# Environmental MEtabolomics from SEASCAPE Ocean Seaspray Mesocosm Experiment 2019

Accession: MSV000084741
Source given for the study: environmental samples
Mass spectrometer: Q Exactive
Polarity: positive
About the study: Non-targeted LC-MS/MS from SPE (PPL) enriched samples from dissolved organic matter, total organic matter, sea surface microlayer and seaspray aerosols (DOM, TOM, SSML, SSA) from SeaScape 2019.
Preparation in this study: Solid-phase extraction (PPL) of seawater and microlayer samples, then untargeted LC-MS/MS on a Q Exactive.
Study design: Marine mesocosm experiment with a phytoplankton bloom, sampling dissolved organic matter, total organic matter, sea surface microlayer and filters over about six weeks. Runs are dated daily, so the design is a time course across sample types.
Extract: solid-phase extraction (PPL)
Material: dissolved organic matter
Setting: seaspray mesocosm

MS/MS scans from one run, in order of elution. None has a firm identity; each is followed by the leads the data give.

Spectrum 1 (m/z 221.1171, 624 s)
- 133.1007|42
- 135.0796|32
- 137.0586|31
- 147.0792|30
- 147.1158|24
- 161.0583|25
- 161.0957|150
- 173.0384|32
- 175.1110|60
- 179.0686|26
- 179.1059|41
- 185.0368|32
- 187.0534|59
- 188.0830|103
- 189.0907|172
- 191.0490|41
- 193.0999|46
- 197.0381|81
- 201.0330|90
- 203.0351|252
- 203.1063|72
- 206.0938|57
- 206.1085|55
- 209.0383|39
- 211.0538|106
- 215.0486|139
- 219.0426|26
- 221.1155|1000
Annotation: Ion formula probably C13H17O3+.

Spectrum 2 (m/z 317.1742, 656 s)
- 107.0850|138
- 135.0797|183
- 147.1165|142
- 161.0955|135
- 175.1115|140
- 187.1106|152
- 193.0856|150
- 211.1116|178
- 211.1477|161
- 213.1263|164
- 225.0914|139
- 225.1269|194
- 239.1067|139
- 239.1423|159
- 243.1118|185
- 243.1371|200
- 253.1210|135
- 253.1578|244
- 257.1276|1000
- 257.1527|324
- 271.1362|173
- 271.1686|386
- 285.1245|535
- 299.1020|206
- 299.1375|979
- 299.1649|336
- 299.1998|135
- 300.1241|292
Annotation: Composition C19H25O4+; not identified further.
Peaks:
107.0850: C8H11+
135.0797: C9H11O+
147.1165: C11H15+
161.0955: C11H13O+
175.1115: C12H15O+
187.1106: C13H15O+
193.0856: C11H13O3+
211.1116: C15H15O+
211.1477: C16H19+
213.1263: C15H17O+
225.1269: C16H17O+ (C3H8O3 lost)
239.1067: C16H15O2+ (C3H10O2 lost)
239.1423: C17H19O+ (C2H6O3 lost)
243.1371: C16H19O2+ (C3H6O2 lost)
253.1210: C17H17O2+ (C2H8O2 lost)
253.1578: C18H21O+ (CH2O2 + H2O lost)
257.1527: C17H21O2+ (C2H4O2 lost)
271.1686: C18H23O2+ (CH2O2 lost)

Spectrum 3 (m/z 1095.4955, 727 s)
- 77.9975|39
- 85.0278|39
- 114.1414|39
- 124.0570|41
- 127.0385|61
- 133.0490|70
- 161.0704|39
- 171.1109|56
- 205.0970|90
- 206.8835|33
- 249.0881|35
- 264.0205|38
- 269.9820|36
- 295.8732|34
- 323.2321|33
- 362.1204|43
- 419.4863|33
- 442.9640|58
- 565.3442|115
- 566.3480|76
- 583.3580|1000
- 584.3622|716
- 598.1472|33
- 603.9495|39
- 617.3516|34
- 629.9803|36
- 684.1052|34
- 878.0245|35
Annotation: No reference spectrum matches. No formula scored well. Small ions: 133.0490 C5H9O4+, 127.0385 C6H7O3+.

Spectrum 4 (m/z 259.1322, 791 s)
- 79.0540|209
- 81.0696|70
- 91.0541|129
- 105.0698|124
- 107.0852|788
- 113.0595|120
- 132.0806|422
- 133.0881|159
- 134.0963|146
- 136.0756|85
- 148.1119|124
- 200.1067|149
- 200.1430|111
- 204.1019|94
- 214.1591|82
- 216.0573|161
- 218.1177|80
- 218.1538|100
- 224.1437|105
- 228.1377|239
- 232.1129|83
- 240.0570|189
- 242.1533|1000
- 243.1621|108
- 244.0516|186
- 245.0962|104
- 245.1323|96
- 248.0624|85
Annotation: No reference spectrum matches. No formula scored well. Small ions: 148.1119 C10H14N+, 136.0756 C8H10NO+, 134.0963 C9H12N+, 113.0595 C6H9O2+, 107.0852 C8H11+, 105.0698 C8H9+, 91.0541 C7H7+, 81.0696 C6H9+, 79.0540 C6H7+.

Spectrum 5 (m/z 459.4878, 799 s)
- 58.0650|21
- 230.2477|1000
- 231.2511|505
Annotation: Ion formula probably C28H63N2O2+.
Peaks:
230.2477: C14H32NO+

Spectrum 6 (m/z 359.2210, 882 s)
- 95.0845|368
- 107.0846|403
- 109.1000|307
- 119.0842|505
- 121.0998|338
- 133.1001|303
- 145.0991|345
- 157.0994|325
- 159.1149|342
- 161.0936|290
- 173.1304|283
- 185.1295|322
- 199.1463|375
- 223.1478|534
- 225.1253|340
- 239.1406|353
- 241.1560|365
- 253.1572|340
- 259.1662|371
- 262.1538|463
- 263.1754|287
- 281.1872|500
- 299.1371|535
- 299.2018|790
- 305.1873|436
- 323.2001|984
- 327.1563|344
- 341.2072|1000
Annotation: Composition C22H31O4+; not identified further.

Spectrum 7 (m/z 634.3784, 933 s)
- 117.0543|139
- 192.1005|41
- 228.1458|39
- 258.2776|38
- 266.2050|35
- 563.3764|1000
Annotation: Ion formula probably C31H56NO12+.
Peaks:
117.0543: C5H9O3+
192.1005: C11H14NO2+
563.3764: C29H55O10+ (C2HNO2 lost)

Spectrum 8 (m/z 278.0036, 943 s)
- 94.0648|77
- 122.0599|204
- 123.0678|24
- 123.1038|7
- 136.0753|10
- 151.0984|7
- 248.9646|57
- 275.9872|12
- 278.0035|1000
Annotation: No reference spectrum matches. Formula candidates: C13H9ClNO2S+ (score 0.59, explains 82%). If right, neutral C13H8ClNO2S, [M+H]+.

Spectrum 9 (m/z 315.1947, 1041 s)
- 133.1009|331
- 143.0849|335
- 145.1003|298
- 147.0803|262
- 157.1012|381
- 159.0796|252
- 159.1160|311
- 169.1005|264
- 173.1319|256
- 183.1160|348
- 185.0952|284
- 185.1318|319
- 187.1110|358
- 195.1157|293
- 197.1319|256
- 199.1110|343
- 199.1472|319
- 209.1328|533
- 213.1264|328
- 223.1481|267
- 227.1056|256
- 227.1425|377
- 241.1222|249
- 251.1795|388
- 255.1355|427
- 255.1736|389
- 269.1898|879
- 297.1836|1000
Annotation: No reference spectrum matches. No formula scored well. Neutral losses: H2O to 297.1836, CH2O2 to 269.1898, C2H4O2 to 255.1736, CH2O2 + H2O to 251.1795. Small ions: 173.1319 C13H17+, 169.1005 C13H13+, 159.1160 C12H15+, 159.0796 C11H11O+, 157.1012 C12H13+, 143.0849 C11H11+, 133.1009 C10H13+.

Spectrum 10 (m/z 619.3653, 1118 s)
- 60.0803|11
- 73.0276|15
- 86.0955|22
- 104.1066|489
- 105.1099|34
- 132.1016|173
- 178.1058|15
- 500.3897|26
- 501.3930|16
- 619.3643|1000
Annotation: Ion formula probably C29H56NaO12+. This ion alone may not settle the call.

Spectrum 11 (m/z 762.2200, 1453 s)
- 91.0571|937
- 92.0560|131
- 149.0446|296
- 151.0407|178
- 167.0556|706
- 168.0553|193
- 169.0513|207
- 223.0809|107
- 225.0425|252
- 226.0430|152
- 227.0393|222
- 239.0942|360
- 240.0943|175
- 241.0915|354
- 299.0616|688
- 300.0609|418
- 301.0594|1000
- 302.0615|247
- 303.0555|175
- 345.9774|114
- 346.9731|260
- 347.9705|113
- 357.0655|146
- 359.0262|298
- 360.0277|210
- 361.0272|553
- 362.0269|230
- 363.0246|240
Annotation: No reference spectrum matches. No formula scored well. Small ions: 168.0553 C10H6N3+, 167.0556 C6H7N4O2+, 149.0446 C5H9O5+.

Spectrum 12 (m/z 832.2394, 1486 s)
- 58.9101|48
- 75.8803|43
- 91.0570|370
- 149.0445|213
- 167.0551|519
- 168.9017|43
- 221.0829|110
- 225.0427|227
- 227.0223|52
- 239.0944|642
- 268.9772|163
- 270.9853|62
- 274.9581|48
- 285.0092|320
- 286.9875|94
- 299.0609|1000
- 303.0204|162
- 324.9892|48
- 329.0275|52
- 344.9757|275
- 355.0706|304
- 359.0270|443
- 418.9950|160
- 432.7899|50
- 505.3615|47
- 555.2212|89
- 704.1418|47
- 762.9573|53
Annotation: Reads as siloxane background ion.

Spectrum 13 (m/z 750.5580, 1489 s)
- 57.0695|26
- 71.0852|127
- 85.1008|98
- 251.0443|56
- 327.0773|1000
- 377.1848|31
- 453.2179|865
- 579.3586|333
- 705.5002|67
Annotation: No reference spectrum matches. No formula scored well. Small ions: 85.1008 C6H13+, 71.0852 C5H11+.

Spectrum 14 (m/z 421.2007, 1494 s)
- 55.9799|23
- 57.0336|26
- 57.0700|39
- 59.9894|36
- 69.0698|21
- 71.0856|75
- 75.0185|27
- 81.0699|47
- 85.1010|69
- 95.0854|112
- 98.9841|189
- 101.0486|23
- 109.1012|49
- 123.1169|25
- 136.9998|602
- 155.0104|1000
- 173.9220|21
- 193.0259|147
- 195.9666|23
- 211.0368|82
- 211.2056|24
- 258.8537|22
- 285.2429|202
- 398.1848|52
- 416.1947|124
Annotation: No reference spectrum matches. No formula scored well. Small ions: 95.0854 C7H11+, 85.1010 C6H13+, 71.0856 C5H11+.

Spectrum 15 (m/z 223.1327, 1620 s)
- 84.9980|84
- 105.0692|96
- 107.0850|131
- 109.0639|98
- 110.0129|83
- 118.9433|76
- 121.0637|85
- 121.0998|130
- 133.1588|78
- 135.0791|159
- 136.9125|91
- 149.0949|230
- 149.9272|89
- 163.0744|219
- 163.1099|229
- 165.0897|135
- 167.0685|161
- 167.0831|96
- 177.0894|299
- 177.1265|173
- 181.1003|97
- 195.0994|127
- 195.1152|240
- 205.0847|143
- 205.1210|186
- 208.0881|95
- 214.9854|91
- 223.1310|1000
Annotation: Composition C13H19O3+; not identified further.
